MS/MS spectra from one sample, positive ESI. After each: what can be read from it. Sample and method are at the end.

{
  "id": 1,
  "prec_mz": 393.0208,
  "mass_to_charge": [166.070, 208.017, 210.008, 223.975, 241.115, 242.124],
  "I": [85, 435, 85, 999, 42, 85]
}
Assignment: Likely inorganic or metal-containing ion. Estimated probability 0.80. Elutes at 268 s.

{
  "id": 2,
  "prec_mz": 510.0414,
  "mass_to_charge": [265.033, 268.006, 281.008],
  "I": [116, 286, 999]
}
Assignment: Candidate ion formulas, none certain: C20H17NO13P+ (94% of fragment height). Elutes at 253 s.

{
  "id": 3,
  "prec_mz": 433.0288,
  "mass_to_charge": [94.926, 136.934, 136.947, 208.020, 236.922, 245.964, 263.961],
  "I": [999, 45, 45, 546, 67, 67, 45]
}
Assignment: Likely inorganic or metal-containing ion. Estimated probability 0.80. Elutes at 256 s.

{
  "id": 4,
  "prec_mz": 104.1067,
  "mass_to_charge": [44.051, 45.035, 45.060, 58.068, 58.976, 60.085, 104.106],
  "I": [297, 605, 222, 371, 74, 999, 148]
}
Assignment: The ion is C5H14NO+. This ion alone may not settle the call. Much of the strong signal is not assigned to this ion. Elutes at 268 s.

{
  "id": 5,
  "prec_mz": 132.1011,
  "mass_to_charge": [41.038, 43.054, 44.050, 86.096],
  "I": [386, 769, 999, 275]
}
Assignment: Precursor loses CH2O2 to 86.096, C3H9NO2 to 41.038. [M+H]+ of C6H13NO2; a weak lead is Leucine, CC(C)CC(N)C(=O)O or something close to it. Class: Carboxylic acids and derivatives. Estimated probability 0.63. Elutes at 252 s.
Structure candidates for C6H13NO2 [M+H]+, most likely first: Leucine, CC(C)CC(N)C(=O)O 63%; Isoleucine, CCC(C)C(N)C(=O)O 13%; not listed 24%

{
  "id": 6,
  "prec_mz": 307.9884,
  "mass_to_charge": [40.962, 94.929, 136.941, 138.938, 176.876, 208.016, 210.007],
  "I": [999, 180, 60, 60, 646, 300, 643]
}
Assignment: Likely inorganic or metal-containing ion. Estimated probability 0.80. Elutes at 258 s.

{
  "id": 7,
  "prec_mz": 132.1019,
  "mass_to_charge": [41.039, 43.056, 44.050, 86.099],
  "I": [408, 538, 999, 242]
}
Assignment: Precursor loses C3H9NO2 to 41.039. [M+H]+ of C6H13NO2; a weak lead is Isoleucine, CCC(C)C(N)C(=O)O or something close to it. Class: Carboxylic acids and derivatives. Estimated probability 0.65. Elutes at 256 s.
Structure candidates for C6H13NO2 [M+H]+, most likely first: Isoleucine, CCC(C)C(N)C(=O)O 65%; Leucine, CC(C)CC(N)C(=O)O 16%; not listed 19%

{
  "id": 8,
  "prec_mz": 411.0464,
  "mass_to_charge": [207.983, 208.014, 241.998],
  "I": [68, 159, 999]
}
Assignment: Candidate ion formulas, none certain: C17H16O10P+ (86% of fragment height); C16H15N2O9S+ (86% of fragment height). Elutes at 255 s.

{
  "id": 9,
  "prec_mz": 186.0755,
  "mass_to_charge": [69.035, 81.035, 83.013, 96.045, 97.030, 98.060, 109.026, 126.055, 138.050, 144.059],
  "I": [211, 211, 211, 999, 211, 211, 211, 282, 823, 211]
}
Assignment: Precursor loses C2H4O2 to 126.055. The ion is C8H12NO4+. This scan alone may not settle the call. Elutes at 269 s.

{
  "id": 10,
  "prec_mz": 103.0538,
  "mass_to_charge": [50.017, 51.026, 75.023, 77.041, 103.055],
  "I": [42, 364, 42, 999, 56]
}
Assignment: The ion is C8H7+. This ion alone may not settle the call. Much of the strong signal is not assigned to this ion. Elutes at 252 s.

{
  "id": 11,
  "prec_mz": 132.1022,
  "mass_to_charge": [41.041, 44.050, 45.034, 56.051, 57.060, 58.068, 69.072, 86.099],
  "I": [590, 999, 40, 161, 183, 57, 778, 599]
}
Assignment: The ion is C6H14NO2+. This scan alone may not settle the call. Elutes at 267 s.

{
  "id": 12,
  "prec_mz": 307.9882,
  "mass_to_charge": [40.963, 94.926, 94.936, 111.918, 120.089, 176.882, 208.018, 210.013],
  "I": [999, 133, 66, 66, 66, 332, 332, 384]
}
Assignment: Likely inorganic or metal-containing ion. Estimated probability 0.80. Elutes at 263 s.

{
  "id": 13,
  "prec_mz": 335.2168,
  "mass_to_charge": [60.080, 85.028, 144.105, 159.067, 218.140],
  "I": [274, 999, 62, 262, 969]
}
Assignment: By mass alone: 60.080 C3H10N+. Candidate ion formulas, none certain: C15H31N2O6+ (85% of fragment height). If right, neutral C15H30N2O6, [M+H]+. Elutes at 269 s.

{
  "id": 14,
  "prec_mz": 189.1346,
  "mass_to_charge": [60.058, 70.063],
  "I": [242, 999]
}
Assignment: Best ion formula, uncertain: C7H17N4O2+. This spectrum alone may not be enough to confirm it. Much of the strong signal is not assigned to this ion. Elutes at 261 s.

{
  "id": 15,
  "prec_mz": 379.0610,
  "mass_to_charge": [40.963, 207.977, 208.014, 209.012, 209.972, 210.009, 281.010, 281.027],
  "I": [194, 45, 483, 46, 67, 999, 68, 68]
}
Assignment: Candidate ion formulas, none certain: C9H17N4NaO9P+ (87% of fragment height). Elutes at 256 s.

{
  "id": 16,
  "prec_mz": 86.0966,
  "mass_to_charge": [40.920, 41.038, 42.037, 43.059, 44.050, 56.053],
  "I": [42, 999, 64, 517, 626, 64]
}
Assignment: Precursor loses C3H6 to 44.050, C2H7N to 41.038. Best ion formula, uncertain: C5H12N+. May be an in-source fragment. Estimated probability 0.89. Elutes at 253 s.

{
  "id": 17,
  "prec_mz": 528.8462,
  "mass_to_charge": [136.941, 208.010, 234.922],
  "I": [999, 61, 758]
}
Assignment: Likely inorganic or metal-containing ion. This scan alone may not settle the call. Estimated probability 0.78. Elutes at 265 s.

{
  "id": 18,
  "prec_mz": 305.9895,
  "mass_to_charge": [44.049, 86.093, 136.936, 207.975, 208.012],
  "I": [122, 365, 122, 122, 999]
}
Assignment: Precursor loses H3PO4 to 208.012. Best ion formula, uncertain: C7H11NNaO7P2+. Estimated probability 0.52. Elutes at 256 s.
Structure candidates for C7H11NO7P2 [M+Na]+, most likely first: Risedronate, O=P(O)(O)C(O)(Cc1cccnc1)P(=O)(O)O 34%; not listed 66%

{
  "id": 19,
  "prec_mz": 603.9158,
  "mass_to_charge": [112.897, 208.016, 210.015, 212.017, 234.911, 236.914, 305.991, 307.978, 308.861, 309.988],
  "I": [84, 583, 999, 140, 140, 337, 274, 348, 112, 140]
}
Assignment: Likely inorganic or metal-containing ion. Estimated probability 0.65. Elutes at 260 s.

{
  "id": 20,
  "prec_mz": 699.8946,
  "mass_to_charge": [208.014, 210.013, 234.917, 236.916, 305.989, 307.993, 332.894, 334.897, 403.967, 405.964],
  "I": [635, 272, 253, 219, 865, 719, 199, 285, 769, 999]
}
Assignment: Likely inorganic or metal-containing ion. Estimated probability 0.80. Elutes at 259 s.

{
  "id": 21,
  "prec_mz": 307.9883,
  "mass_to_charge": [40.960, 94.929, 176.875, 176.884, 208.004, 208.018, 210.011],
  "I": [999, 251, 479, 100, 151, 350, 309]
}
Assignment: Likely inorganic or metal-containing ion. Estimated probability 0.80. Elutes at 257 s.

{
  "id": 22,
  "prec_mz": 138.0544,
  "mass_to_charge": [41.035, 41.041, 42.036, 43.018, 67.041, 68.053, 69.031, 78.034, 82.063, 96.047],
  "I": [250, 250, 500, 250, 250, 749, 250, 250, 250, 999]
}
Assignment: Precursor loses C2H4O2 to 78.034. The ion is C7H8NO2+. May be an in-source fragment. Much of the strong signal is not assigned to this ion. Elutes at 269 s.

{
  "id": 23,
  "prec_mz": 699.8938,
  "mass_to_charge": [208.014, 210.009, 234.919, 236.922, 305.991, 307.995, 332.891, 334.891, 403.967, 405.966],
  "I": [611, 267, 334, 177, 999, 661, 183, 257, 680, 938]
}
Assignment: Likely inorganic or metal-containing ion. Estimated probability 0.80. Elutes at 258 s.

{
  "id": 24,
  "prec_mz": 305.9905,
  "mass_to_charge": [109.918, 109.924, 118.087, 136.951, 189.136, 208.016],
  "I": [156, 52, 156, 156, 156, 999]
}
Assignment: Precursor loses H3PO4 to 208.016. Best ion formula, uncertain: C7H11NNaO7P2+. This scan alone may not settle the call. Much of the strong signal is not assigned to this ion. Elutes at 260 s.

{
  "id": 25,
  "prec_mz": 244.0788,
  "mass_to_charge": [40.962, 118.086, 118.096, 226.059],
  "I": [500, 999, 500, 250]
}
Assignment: The ion is C8H15NNaO6+. This ion alone may not settle the call. Much of the strong signal is not assigned to this ion. Elutes at 268 s.

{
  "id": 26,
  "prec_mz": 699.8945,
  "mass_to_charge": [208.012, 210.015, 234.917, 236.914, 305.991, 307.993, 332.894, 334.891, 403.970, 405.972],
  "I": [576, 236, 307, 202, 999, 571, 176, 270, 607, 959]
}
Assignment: Likely inorganic or metal-containing ion. Estimated probability 0.80. Elutes at 262 s.

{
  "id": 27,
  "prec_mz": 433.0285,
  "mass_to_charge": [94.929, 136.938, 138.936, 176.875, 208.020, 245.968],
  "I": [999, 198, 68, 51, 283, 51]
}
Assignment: Likely inorganic or metal-containing ion. Estimated probability 0.80. Elutes at 257 s.

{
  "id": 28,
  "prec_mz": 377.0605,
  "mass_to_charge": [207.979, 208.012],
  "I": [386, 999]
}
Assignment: Candidate ion formulas, none certain: C11H18N2NaO9S+ (94% of fragment height). Elutes at 254 s.

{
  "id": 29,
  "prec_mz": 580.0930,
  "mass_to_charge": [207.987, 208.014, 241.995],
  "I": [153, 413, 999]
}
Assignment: Candidate ion formulas, none certain: C16H28N3O16P2+ (96% of fragment height). If right, neutral C16H27N3O16P2, [M+H]+. Elutes at 255 s.

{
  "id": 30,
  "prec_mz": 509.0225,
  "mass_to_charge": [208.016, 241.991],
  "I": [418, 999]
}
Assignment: Candidate ion formulas, none certain: C20H14ClN2O12+ (88% of fragment height). Elutes at 257 s.

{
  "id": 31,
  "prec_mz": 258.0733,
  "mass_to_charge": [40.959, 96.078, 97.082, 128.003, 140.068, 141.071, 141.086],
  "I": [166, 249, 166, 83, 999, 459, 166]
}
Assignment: The ion is C9H17KNO5+. This ion alone may not settle the call. Much of the strong signal is not assigned to this ion. Elutes at 268 s.

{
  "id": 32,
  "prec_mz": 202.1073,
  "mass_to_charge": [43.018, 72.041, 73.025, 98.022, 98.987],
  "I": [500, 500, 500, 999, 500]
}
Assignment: Best ion formula, uncertain: C9H16NO4+. Much of the strong signal is not assigned to this ion. Elutes at 267 s.

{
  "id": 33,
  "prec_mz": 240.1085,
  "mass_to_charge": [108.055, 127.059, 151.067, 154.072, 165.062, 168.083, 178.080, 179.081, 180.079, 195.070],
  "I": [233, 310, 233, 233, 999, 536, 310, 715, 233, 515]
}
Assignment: The ion is C9H14N5O3+. This scan alone may not settle the call. Much of the strong signal is not assigned to this ion. Elutes at 267 s.

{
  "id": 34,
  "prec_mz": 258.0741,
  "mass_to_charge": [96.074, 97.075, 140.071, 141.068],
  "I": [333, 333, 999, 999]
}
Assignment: Tentatively pantothenic acid, CC(C)(CO)C(O)C(=O)NCCC(=O)O (C9H17NO5, [M+K]+). This ion alone may not settle the call. Estimated probability 0.51. Elutes at 267 s.

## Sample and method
Species: Homo sapiens
Instrument: ABI Sciex 6600 TripleTOF
Genotype: wild type
Material: Cultured cells
Strain: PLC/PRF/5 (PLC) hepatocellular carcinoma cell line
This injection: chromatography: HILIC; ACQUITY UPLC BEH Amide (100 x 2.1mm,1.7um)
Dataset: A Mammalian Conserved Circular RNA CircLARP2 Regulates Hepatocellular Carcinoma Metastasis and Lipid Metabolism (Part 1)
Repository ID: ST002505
